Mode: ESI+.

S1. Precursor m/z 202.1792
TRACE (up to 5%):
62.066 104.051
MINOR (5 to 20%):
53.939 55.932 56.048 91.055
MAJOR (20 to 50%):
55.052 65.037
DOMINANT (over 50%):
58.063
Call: Tentative composition C11H24NO2+. Much of the strong signal is not assigned to this ion. Observed at 0.5 min.

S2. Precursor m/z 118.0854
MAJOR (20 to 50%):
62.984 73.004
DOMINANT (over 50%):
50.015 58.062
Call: Tentative composition C5H12NO2+. Much of the strong signal is not assigned to this ion. Observed at 0.7 min.

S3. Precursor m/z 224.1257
MINOR (5 to 20%):
51.939 52.023 60.002 66.041 102.043
MAJOR (20 to 50%):
65.035 78.044 91.053 [C7H7+]
DOMINANT (over 50%):
51.023 [C4H3+] 77.038 [C6H5+]
Call: Ion formula C12H18NO3+; adduct and structure open. This scan alone may not settle the call. Estimated probability 0.98. Observed at 0.2 min.

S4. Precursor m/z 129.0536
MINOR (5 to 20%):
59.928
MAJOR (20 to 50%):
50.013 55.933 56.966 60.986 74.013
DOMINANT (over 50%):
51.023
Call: Tentative composition C6H9O3+. Much of the strong signal is not assigned to this ion. Observed at 0.6 min.

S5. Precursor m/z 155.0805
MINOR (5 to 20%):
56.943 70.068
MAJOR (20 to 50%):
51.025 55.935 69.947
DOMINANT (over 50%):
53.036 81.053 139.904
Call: Ion formula C7H11N2O2+; adduct and structure open. This scan alone may not settle the call. Much of the strong signal is not assigned to this ion. Observed at 0.5 min.

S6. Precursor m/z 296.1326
MINOR (5 to 20%):
68.990 70.052 71.057 92.053 93.027 95.995 107.031 108.041 118.069 137.076 150.071 168.948 180.072
MAJOR (20 to 50%):
52.939 65.040 [C5H5+] 66.031 67.029 [C3H3N2+] 78.033 [C5H4N+] 94.038 [C4H4N3+] 96.052 119.035 123.068 146.056 [C4H8N3O3+] 164.091
DOMINANT (over 50%):
57.032 [C3H5O+] 120.041 121.051 [C5H5N4+] 122.057
Call: Tentatively N6,N6-Dimethyladenosine, CN(C)c1ncnc2c1ncn2C1OC(CO)C(O)C1O (C12H17N5O4, [M+H]+). Class: Purine nucleosides. Estimated probability 0.62. Observed at 0.7 min.
Ranked candidates for C12H17N5O4 [M+H]+: N6,N6-Dimethyladenosine, CN(C)c1ncnc2c1ncn2C1OC(CO)C(O)C1O, p=62% | N(6),2'-O-dimethyladenosine, CNc1ncnc2c1ncn2C1OC(CO)C(O)C1OC, p=4% | not listed, p=34%

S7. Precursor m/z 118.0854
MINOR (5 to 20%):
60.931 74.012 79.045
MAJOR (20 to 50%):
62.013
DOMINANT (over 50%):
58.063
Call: Ion formula C5H12NO2+; adduct and structure open. This scan alone may not settle the call. Much of the strong signal is not assigned to this ion. Observed at 0.8 min.

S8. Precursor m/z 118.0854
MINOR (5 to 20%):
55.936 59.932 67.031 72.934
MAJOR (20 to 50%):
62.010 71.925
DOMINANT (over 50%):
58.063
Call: Tentative composition C5H12NO2+. This scan alone may not settle the call. Much of the strong signal is not assigned to this ion. Observed at 0.6 min.

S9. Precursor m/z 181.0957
TRACE (up to 5%):
52.031
MINOR (5 to 20%):
51.023 [C4H3+] 56.013 [C2H2NO+] 58.030 78.034 [C5H4N+] 108.074 138.911
MAJOR (20 to 50%):
50.015 53.039 [C4H5+] 68.046 81.959 155.894
DOMINANT (over 50%):
70.063 [C4H8N+]
Call: Ion formula C9H13N2O2+; adduct and structure open. This scan alone may not settle the call. Estimated probability 0.97. Observed at 0.6 min.

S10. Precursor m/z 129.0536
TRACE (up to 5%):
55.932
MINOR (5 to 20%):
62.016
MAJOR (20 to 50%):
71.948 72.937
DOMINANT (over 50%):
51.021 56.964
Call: Tentative composition C6H9O3+. This scan alone may not settle the call. Much of the strong signal is not assigned to this ion. Observed at 0.6 min.

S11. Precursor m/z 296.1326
MINOR (5 to 20%):
52.017 [C3H2N+] 54.033 [C3H4N+] 55.028 [C2H3N2+] 55.932 56.029 67.027 68.031 69.043 [C3H5N2+] 93.031 95.049 [C6H7O+] 103.055 [C8H7+] 105.034 [C7H5O+] 106.038 [C5H4N3+] 107.024 [C5H3N2O+] 108.040 148.060 162.074
MAJOR (20 to 50%):
57.032 [C3H5O+] 71.012 [C3H3O2+] 71.059 [C3H7N2+] 94.036 123.060 149.065 164.087
DOMINANT (over 50%):
55.016 120.042 121.048 [C4H9O4+] 122.057
Call: [M+H]+ of C12H17N5O4, probably N6,N6-Dimethyladenosine, CN(C)c1ncnc2c1ncn2C1OC(CO)C(O)C1O. This scan alone may not settle the call. Estimated probability 0.72. Observed at 0.7 min.
Ranked candidates for C12H17N5O4 [M+H]+: N6,N6-Dimethyladenosine, CN(C)c1ncnc2c1ncn2C1OC(CO)C(O)C1O, p=72% | CN(C)c1ncnc2c1cnn2C1OC(CO)C(O)C1O, p=4% | not listed, p=24%

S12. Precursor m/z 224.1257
TRACE (up to 5%):
52.028 53.037
MINOR (5 to 20%):
50.014 74.017 79.946 82.938 89.032 92.055 120.952 127.049
MAJOR (20 to 50%):
65.037 [C5H5+] 78.042
DOMINANT (over 50%):
51.022 [C4H3+] 77.038 [C6H5+] 91.053 [C7H7+]
Call: Tentative composition C12H18NO3+. This scan alone may not settle the call. Estimated probability 0.85. Observed at 0.1 min.

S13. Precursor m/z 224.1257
MINOR (5 to 20%):
51.941 56.969 58.062 63.022 [C5H3+] 72.937 76.028 78.043 79.054 [C6H7+] 113.037 [C9H5+] 127.051
MAJOR (20 to 50%):
70.063
DOMINANT (over 50%):
51.023 [C4H3+] 65.039 [C5H5+] 77.038 [C6H5+] 91.055 [C7H7+]
Call: Tentative composition C12H18NO3+. This scan alone may not settle the call. Estimated probability 0.86. Observed at 0.1 min.

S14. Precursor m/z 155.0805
MINOR (5 to 20%):
56.047 56.963
MAJOR (20 to 50%):
54.033 [C3H4N+] 68.045 137.901
DOMINANT (over 50%):
53.038 [C4H5+] 56.014 [C2H2NO+ (loss of C5H9NO)] 70.065 [C4H8N+ (loss of C3H3NO2)] 139.903
Call: Ion C7H11N2O2+, likely [M+H]+ of C7H10N2O2; structure open. Estimated probability 0.76. Observed at 0.5 min.

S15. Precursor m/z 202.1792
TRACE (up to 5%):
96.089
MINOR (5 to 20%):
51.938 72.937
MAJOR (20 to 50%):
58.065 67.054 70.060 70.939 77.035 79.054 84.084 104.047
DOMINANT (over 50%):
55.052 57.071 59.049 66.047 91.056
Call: Tentative composition C11H24NO2+. Much of the strong signal is not assigned to this ion. Observed at 0.5 min.

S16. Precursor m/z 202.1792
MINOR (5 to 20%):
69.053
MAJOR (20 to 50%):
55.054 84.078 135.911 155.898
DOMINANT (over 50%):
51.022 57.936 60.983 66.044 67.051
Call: Tentative composition C11H24NO2+. Much of the strong signal is not assigned to this ion. Observed at 0.5 min.

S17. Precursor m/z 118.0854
TRACE (up to 5%):
61.930
MINOR (5 to 20%):
55.935
MAJOR (20 to 50%):
56.046
DOMINANT (over 50%):
58.066 [C3H8N+ (loss of C2H4O2)]
Call: Ion formula C5H12NO2+; adduct and structure open. This scan alone may not settle the call. Estimated probability 0.95. Observed at 0.2 min.

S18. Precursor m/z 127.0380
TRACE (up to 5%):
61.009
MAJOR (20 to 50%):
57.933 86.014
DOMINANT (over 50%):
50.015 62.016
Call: Tentative composition C6H7O3+. This scan alone may not settle the call. Estimated probability 0.89. Observed at 0.8 min.

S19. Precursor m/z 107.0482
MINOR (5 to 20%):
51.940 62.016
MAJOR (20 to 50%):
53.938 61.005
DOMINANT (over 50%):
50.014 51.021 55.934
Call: Ion formula C7H7O+; adduct and structure open. This scan alone may not settle the call. Much of the strong signal is not assigned to this ion. Observed at 0.8 min.

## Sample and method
Sample origin: Antarctic bacteria
Acquired on: Agilent QTOF
Preparation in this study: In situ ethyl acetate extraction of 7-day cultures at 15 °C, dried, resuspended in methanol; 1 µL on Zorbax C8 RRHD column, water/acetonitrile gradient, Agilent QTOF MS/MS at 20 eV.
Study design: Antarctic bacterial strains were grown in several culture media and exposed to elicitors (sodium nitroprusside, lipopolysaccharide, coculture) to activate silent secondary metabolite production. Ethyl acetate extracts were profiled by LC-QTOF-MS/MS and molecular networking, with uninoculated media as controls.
Medium: CGA
Treatment: lipopolysaccharide (LPS)
Study: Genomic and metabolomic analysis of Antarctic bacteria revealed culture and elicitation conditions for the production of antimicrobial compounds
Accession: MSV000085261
